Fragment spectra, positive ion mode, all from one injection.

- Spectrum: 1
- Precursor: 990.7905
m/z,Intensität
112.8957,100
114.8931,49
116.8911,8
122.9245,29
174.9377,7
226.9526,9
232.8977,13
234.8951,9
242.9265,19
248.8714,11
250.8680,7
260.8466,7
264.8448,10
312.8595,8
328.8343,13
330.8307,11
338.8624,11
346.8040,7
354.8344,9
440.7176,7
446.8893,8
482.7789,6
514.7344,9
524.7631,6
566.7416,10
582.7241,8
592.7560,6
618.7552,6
Ion formula probably C59H109NO8P+. Some main peaks are unassigned, so the spectrum may be mixed. RT = 0.8 min

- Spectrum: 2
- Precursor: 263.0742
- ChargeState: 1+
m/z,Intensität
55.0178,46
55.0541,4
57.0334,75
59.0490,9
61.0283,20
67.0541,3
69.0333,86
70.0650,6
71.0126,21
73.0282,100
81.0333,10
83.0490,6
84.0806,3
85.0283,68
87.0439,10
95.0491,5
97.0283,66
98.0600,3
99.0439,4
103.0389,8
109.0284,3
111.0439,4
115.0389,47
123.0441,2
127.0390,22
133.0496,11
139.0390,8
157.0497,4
Ion formula probably C8H16NaO8+. Another ion of the same compound would help confirm this. RT = 0.8 min

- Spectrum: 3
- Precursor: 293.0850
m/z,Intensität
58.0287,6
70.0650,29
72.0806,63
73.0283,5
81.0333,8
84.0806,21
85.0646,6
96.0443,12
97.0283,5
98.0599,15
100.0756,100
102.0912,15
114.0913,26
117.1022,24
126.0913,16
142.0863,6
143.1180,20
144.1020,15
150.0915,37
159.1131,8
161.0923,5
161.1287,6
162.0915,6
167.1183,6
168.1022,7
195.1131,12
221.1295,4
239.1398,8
By mass alone: 114.0913 C6H12NO+, 102.0912 C5H12NO+, 100.0756 C5H10NO+, 98.0599 C5H8NO+, 96.0443 C5H6NO+, 84.0806 C5H10N+, 72.0806 C4H10N+, 70.0650 C4H8N+. No formula scored well. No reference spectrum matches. RT = 0.8 min

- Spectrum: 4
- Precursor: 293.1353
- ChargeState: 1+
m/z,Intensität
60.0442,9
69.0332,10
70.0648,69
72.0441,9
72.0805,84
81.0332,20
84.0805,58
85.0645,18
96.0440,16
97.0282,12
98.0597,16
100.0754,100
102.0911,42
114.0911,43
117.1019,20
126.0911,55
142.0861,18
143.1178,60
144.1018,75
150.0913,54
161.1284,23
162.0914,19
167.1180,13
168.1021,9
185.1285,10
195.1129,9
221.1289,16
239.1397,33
Neutral losses: C6H8O6 to 117.1019. By mass alone: 161.1284 C7H17N2O2+, 150.0913 C9H12NO+, 144.1018 C7H14NO2+, 143.1178 C7H15N2O+, 126.0911 C7H12NO+, 84.0805 C5H10N+, 72.0805 C4H10N+, 70.0648 C4H8N+. Tentative formulas, best first: C11H21N2O7+, score 0.72. If right, neutral C11H20N2O7, [M+H]+. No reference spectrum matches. RT = 0.9 min

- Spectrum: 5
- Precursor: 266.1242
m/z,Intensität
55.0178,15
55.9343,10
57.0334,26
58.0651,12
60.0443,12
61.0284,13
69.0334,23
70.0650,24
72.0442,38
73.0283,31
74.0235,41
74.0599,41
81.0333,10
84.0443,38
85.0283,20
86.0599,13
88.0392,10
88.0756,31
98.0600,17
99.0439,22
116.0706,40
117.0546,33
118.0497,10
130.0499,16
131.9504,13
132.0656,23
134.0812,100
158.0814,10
Neutral losses: C5H8O4 to 134.0812, C6H12O6 to 86.0599. Ion formula probably C10H20NO7+. RT = 0.9 min.
Structure candidates for C10H19NO7 [M+H]+, most likely first: OC1CNCC(OC2OCC(O)C(O)C2O)C1O: 0.10; OCC1OC(OCC2NCC(O)C2O)C(O)C1O: 0.06; 1-[(3-carboxypropyl)amino]-1-deoxy-fructofuranose, O=C(O)CCCNCC1(O)OC(CO)C(O)C1O: 0.03; not listed: 0.81

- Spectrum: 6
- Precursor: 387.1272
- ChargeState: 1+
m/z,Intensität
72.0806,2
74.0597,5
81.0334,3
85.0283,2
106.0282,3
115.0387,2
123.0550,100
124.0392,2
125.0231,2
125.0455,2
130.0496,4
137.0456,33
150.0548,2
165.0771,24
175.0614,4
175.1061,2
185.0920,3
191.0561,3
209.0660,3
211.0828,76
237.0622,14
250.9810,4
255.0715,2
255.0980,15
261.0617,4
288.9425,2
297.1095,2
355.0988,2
By mass alone: 137.0456 C5H5N4O+, 74.0597 C3H8NO+. Tentative formulas, best first: C13H19N6O8+, score 0.08. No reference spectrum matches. RT = 0.9 min

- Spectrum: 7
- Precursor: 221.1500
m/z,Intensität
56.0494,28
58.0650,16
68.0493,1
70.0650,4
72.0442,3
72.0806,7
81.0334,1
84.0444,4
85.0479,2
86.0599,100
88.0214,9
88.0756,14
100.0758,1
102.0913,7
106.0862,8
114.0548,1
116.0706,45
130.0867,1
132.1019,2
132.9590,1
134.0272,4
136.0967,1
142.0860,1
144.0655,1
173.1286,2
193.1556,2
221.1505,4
Ion C9H21N2O4+, likely [M+H]+ of C9H20N2O4; structure open. RT = 0.9 min

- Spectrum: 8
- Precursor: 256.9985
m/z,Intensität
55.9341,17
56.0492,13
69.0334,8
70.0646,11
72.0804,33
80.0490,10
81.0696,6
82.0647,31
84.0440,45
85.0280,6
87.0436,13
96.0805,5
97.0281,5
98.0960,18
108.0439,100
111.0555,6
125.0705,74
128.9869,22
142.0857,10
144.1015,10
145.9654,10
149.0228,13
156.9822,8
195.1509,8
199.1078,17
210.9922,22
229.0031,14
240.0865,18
Neutral losses: CO to 229.0031, CH2O2 to 210.9922. By mass alone: 56.0492 C3H6N+. No formula scored well. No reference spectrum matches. RT = 0.9 min

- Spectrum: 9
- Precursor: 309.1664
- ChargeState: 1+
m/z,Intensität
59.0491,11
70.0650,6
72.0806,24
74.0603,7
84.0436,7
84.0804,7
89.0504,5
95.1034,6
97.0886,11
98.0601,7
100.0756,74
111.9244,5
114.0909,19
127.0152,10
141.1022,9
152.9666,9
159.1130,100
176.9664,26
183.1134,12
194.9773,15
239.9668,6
By mass alone: 159.1130 C7H15N2O2+, 141.1022 C7H13N2O+, 100.0756 C5H10NO+, 98.0601 C5H8NO+, 84.0804 C5H10N+, 74.0603 C3H8NO+, 72.0806 C4H10N+, 59.0491 C3H7O+. Tentative formulas, best first: C12H25N2O7+, score 0.38. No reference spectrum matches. RT = 1.0 min

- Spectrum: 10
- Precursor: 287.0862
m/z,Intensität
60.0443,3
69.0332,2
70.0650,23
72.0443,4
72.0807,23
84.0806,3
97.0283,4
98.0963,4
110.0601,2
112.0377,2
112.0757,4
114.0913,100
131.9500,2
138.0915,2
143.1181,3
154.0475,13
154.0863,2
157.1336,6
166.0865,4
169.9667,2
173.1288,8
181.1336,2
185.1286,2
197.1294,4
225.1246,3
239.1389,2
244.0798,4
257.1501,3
By mass alone: 114.0913 C6H12NO+, 72.0807 C4H10N+, 70.0650 C4H8N+. No formula scored well. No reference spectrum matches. RT = 1.0 min

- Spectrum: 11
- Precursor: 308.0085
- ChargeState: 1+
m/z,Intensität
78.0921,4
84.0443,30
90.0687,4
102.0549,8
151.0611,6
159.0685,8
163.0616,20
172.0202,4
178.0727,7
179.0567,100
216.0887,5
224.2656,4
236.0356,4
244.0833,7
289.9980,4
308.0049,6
By mass alone: 102.0549 C4H8NO2+, 84.0443 C4H6NO+. No formula scored well. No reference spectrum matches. RT = 1.2 min

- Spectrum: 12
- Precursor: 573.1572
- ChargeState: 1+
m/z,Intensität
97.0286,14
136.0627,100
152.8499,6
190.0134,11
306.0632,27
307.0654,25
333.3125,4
By mass alone: 97.0286 C5H5O2+. Tentative formulas, best first: C23H29N2O15+, score 0.31. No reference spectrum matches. RT = 1.2 min

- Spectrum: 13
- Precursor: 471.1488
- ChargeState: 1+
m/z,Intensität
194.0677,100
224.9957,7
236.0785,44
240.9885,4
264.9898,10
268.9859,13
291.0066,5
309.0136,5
Tentative formulas, best first: C24H22F3N4OS+, score 0.21. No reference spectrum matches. RT = 1.2 min

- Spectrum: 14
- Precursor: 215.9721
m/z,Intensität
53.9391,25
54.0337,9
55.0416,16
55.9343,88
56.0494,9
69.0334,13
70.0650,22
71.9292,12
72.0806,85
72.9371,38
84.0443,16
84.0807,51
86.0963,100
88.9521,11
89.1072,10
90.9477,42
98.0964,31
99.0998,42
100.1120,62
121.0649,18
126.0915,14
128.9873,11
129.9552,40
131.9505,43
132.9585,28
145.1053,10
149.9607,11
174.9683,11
No formula scored well. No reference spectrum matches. RT = 1.3 min

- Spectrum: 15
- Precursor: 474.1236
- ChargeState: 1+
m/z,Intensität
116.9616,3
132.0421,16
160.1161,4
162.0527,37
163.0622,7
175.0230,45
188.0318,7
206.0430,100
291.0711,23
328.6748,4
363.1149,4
Tentative formulas, best first: C23H24NO8S+, score 0.22; C19H24NO13+, score 0.21. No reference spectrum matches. RT = 1.3 min

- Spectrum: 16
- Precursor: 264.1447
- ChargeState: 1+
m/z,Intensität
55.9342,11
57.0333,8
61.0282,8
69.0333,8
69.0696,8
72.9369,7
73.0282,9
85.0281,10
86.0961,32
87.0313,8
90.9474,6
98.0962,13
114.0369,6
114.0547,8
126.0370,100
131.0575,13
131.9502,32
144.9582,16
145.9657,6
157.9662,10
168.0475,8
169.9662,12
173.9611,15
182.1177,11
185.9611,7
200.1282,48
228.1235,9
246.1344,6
Neutral losses: CH2O2 + H2O to 200.1282. Ion formula probably C11H22NO6+. Some main peaks are unassigned, so the spectrum may be mixed. RT = 1.3 min

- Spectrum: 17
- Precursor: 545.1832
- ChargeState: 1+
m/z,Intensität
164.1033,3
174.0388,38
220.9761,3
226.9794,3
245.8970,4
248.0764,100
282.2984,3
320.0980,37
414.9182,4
Tentative formulas, best first: C27H28F3N4O3S+, score 0.22. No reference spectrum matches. RT = 1.4 min

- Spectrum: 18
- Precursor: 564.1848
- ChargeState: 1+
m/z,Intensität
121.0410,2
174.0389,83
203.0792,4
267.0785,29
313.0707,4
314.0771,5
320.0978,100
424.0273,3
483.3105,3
Tentative formulas, best first: C28H31NNaO10+, score 0.49; C23H35NO13P+, score 0.16. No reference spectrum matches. RT = 1.4 min

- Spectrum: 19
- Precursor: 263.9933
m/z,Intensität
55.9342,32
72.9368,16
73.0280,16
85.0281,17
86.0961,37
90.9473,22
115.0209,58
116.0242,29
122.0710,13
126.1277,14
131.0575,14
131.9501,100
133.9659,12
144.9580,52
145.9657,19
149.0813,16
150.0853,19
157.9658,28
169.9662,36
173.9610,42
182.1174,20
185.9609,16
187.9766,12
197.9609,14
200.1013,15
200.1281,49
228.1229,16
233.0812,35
Likely inorganic or metal-containing ion. RT = 1.5 min

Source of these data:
Source: Burkholderia
Instrument: Orbitrap ID-X
This injection: extract: butanol; medium: M20; method: Orbitrap ID-X LC-MS/MS
Data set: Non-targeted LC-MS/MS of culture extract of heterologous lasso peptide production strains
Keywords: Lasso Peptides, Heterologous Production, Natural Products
